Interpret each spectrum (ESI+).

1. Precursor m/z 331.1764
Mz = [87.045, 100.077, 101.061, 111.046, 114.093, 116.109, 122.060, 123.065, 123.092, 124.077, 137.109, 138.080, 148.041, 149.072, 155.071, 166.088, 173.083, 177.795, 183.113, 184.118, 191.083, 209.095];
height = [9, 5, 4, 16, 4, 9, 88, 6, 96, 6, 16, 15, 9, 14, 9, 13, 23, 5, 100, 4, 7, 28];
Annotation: Low-mass fragments fit 116.109 C6H14NO+, 111.046 C6H7O2+, 87.045 C4H7O2+. Candidate ion formulas, none certain: C17H23N4O3+ 0.33. Retention time: 1.7 min.

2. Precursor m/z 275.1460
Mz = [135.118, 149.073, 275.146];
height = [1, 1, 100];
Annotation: Ion formula C11H24NaO6+; adduct and structure open. Another ion of the same compound would help confirm this. Retention time: 1.7 min.

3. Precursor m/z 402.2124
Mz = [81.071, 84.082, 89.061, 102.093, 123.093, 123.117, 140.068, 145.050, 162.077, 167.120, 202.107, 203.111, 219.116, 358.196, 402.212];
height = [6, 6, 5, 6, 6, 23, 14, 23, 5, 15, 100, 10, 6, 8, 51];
assignment = ["C6H9+", "C5H10N+", "C4H9O2+", "C5H12NO+", "", "C9H15+", "", "C6H9O4+", "C6H12NO4+", "", "C9H16NO4+", "", "C17H15+", "", "precursor"]
Annotation: C19H32NO8+; most likely C19H31NO8 as [M+H]+. No structure assigned. This scan alone may not settle the call. Retention time: 1.7 min.
Candidates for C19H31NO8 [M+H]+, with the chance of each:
CC1(C)CC(OC(=O)CCC(=O)O)CC(C)(C)N1CCOC(=O)CCC(=O)O (in silico) (0.20)
none of these (0.80)

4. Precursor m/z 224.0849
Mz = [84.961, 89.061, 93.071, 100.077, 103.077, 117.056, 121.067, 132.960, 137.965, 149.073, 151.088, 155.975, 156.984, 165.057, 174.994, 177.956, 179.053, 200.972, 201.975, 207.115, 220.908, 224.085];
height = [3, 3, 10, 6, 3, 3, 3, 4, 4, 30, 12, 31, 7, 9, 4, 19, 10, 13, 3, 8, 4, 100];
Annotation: Low-mass fragments fit 93.071 C7H9+. Retention time: 1.8 min.

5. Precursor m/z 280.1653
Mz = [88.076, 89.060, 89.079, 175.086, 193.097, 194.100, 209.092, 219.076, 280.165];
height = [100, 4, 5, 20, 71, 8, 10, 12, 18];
assignment = ["C4H10NO+", "", "", "C10H11N2O+", "C10H13N2O2+ (C4H9NO lost)", "", "C10H13N2O3+ (C4H9N lost)", "", "precursor"]
Annotation: C14H22N3O3+; most likely C14H21N3O3 as [M+H]+. No structure assigned. Retention time: 1.8 min.

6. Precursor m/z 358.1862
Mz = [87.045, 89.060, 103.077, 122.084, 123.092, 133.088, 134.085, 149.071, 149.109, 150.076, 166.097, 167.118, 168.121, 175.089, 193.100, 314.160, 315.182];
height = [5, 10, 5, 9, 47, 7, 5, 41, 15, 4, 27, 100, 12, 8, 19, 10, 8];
assignment = ["C4H7O2+", "", "C5H11O2+", "", "C7H11N2+", "", "", "C8H9N2O+", "C9H13N2+", "", "C8H12N3O+", "C9H15N2O+", "", "", "C15H13+", "C16H20N5O2+ (C2H4O lost)", "C17H23N4O2+ (HNCO lost)"]
Annotation: C18H24N5O3+; most likely C18H23N5O3 as [M+H]+. No structure assigned. Retention time: 1.8 min.

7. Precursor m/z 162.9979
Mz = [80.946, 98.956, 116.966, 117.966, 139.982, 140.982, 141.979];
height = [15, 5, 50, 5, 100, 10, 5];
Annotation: Reads as inorganic or metal-containing ion. Retention time: 1.8 min.

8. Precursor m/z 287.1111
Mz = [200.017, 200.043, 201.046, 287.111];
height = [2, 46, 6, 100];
assignment = ["", "C8H7N3NaO2+ (C4H9NO lost)", "", "precursor"]
Annotation: C12H16N4NaO3+; most likely C12H16N4O3 as [M+Na]+. No structure assigned. Another ion of the same compound would help confirm this. Retention time: 1.8 min.

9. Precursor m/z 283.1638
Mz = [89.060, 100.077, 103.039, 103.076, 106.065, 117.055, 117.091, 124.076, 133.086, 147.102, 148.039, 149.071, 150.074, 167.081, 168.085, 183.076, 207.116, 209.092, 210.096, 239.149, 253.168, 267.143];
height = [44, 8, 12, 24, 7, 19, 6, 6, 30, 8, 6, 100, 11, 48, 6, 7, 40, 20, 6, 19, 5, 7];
assignment = ["", "C5H10NO+", "C4H7O3+", "C5H11O2+", "C7H8N+", "C5H9O3+", "C6H13O2+", "C7H10NO+", "", "C7H15O3+", "C8H6NO2+", "C8H9N2O+", "", "C8H11N2O2+", "", "C8H11N2O3+", "", "C10H13N2O3+ (C4H10O lost)", "", "", "", ""]
Annotation: Best ion formula, uncertain: C14H23N2O4+. Retention time: 1.8 min.

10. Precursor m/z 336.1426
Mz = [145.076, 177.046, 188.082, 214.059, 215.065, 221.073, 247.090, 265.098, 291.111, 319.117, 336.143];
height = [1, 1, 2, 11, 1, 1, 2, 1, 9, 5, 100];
assignment = ["C9H9N2+", "", "C10H10N3O+", "C9H9N3NaO2+", "", "C14H9N2O+", "", "", "", "C16H16N4NaO2+ (NH3 lost)", "precursor"]
Annotation: Best ion formula, uncertain: C16H19N5NaO2+. This scan alone may not settle the call. Retention time: 1.8 min.

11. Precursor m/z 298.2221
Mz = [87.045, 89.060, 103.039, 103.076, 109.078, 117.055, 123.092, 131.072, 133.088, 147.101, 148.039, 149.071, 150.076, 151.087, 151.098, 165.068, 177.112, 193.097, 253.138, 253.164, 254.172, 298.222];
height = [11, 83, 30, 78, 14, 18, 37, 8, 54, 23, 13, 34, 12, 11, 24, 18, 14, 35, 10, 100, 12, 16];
assignment = ["C4H7O2+", "C4H9O2+", "C4H7O3+", "C5H11O2+", "", "C5H9O3+", "", "C6H11O3+", "", "C7H15O3+", "", "", "", "", "C6H15O4+", "", "", "", "", "C11H25O6+ (C2H7N lost)", "", "precursor"]
Annotation: Best ion formula, uncertain: C13H32NO6+. Retention time: 1.8 min.

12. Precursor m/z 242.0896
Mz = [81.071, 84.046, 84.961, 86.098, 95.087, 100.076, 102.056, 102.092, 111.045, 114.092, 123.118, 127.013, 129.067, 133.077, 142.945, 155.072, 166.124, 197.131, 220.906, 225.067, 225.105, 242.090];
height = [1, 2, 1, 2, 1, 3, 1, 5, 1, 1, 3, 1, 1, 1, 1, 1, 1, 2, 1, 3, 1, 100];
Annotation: Ion formula C11H13N3NaO2+; adduct and structure open. Another ion of the same compound would help confirm this. Retention time: 1.8 min.

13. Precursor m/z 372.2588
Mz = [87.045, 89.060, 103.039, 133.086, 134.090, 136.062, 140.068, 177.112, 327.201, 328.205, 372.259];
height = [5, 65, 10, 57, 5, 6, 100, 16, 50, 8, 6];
assignment = ["C4H7O2+", "C4H9O2+", "C4H7O3+", "", "", "", "", "C8H17O4+", "C14H31O8+ (C2H7N lost)", "", "precursor"]
Annotation: C16H38NO8+; most likely C16H34O8 as [M+NH4]+. No structure assigned. This scan alone may not settle the call. Retention time: 1.9 min.
Candidates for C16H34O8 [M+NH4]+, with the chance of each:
CCOCCOCCOCCOCCOCCOCCOCCO (0.16)
none of these (0.84)

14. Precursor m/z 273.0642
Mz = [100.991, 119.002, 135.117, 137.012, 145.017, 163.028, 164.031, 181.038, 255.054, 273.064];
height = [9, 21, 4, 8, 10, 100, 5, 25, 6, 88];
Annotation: Candidate ion formulas, none certain: C9H13N4O4S+ 0.10. Retention time: 1.9 min.

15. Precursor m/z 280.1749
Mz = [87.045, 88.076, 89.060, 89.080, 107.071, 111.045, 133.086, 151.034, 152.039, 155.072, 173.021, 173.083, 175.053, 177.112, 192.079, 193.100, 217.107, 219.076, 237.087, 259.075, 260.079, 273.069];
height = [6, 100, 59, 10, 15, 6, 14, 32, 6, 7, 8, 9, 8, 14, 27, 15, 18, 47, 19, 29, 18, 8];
assignment = ["C4H7O2+", "", "C4H9O2+", "", "C4H11O3+", "C6H7O2+", "", "", "", "", "", "", "", "C8H17O4+", "", "", "C10H17O5+ (C2H9NO lost)", "", "", "", "", ""]
Annotation: Best ion formula, uncertain: C12H26NO6+. This scan alone may not settle the call. Retention time: 1.9 min.

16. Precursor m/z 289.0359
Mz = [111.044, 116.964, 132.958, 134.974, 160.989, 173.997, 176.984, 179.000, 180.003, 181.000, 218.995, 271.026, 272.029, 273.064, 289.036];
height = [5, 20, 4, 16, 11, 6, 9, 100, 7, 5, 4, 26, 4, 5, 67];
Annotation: Reads as metal adduct ion. Retention time: 1.9 min.

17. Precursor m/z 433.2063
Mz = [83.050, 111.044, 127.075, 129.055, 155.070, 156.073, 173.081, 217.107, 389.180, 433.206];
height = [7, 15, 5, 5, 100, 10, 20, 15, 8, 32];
assignment = ["C5H7O+", "C6H7O2+", "C7H11O2+", "C6H9O3+", "", "", "", "C10H17O5+", "C18H29O9+ (C2H4O lost)", "precursor"]
Annotation: Tentatively 1,4,7,14,17,20-hexaoxacyclohexacosane-8,13,21,26-tetrone, O=C1CCCCC(=O)OCCOCCOC(=O)CCCCC(=O)OCCOCCO1 (C20H32O10, [M+H]+). Class: Carboxylic acids and derivatives. Retention time: 1.9 min.
Candidates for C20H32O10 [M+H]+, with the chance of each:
1,4,7,14,17,20-hexaoxacyclohexacosane-8,13,21,26-tetrone, O=C1CCCCC(=O)OCCOCCOC(=O)CCCCC(=O)OCCOCCO1 (0.67)
none of these (0.33)

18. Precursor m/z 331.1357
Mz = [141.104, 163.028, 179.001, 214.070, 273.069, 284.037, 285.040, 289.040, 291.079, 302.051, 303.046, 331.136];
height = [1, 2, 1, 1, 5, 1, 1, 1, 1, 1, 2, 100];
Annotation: Ion formula C13H24NaO8+; adduct and structure open. Another ion of the same compound would help confirm this. Retention time: 1.9 min.

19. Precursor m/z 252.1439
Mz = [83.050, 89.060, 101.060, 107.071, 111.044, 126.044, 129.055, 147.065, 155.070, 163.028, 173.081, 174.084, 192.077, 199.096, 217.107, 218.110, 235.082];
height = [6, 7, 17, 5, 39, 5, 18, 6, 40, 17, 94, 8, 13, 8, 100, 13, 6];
assignment = ["C5H7O+", "C4H9O2+", "C5H9O2+", "C4H11O3+", "C6H7O2+", "", "C6H9O3+", "C6H11O4+", "", "", "", "", "", "C10H15O4+ (2 H2O + NH3 lost)", "C10H17O5+ (H2O + NH3 lost)", "", ""]
Annotation: Tentatively 6-[2-(2-hydroxyethoxy)ethoxy]-6-oxohexanoic acid, O=C(O)CCCCC(=O)OCCOCCO or a related isomer (C10H18O6, [M+NH4]+). Retention time: 2.0 min.
Candidates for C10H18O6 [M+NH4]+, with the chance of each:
6-[2-(2-hydroxyethoxy)ethoxy]-6-oxohexanoic acid, O=C(O)CCCCC(=O)OCCOCCO (0.41)
bis(2-hydroxyethyl) hexanedioate, O=C(CCCCC(=O)OCCO)OCCO (0.22)
bis(2-hydroxyethyl) 3-methylpentanedioate, CC(CC(=O)OCCO)CC(=O)OCCO (0.04)
none of these (0.33)

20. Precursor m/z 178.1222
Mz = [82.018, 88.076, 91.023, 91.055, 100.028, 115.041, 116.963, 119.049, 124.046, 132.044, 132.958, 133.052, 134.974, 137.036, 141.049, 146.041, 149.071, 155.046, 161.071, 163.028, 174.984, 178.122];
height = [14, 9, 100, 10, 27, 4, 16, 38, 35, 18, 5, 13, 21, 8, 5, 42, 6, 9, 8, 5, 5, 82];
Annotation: Ion formula C11H16NO+; adduct and structure open. This scan alone may not settle the call. Much of the strong signal is not assigned to this ion. Retention time: 2.0 min.

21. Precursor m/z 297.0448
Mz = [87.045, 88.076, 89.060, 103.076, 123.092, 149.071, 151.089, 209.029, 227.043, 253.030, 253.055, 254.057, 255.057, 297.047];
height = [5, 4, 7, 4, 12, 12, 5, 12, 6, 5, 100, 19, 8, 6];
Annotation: Losses from the precursor: CO2 to 253.055. Low-mass fragments fit 89.060 C4H9O2+. Candidate ion formulas, none certain: C12H14N2O3PS+ 0.30. Retention time: 2.0 min.

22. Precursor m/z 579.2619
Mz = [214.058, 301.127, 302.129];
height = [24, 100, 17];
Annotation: C24H44NaO14+; most likely C12H22O7 as [2M+Na]+. No structure assigned. Another ion of the same compound would help confirm this. Retention time: 2.0 min.

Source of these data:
Sample origin: Homo sapiens
Mass spectrometer: Q Exactive
Preparation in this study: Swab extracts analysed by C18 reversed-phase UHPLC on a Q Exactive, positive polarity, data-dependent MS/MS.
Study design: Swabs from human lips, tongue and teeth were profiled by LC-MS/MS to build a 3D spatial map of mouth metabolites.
Method: C18 RP-UHPLC, Q Exactive, positive mode
Material: mouth swab
Data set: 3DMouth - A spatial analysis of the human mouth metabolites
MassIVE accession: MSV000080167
